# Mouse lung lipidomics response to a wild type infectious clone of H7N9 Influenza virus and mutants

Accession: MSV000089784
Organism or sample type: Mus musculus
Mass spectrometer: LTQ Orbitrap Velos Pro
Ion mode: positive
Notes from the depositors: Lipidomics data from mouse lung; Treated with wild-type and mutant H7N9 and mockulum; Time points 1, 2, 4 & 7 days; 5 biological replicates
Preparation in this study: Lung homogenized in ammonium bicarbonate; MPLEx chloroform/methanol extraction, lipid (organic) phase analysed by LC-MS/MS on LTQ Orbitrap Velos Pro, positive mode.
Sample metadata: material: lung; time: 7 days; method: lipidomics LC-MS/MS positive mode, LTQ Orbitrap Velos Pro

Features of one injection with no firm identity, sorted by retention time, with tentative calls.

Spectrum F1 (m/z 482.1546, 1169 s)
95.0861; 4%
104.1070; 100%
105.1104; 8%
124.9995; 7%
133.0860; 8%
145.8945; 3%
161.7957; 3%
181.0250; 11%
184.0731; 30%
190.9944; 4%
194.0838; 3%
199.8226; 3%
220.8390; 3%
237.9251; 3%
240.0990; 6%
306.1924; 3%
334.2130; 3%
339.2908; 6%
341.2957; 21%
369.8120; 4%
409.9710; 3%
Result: Fragments with one fitting formula: 133.0860 C6H13O3+, 104.1070 C5H14NO+. Formula: undetermined. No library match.

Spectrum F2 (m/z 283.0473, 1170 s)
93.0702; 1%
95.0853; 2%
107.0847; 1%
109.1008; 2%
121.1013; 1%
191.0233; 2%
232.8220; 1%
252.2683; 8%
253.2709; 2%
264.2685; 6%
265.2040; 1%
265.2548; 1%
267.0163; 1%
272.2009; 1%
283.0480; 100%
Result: Fragments with one fitting formula: 107.0847 C8H11+, 95.0853 C7H11+, 93.0702 C7H9+. Formula: undetermined. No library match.

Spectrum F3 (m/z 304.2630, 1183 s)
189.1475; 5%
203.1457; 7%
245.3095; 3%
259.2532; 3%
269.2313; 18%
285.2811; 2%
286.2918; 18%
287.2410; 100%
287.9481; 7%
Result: The ion is C20H34NO+. A better scan would help confirm this.
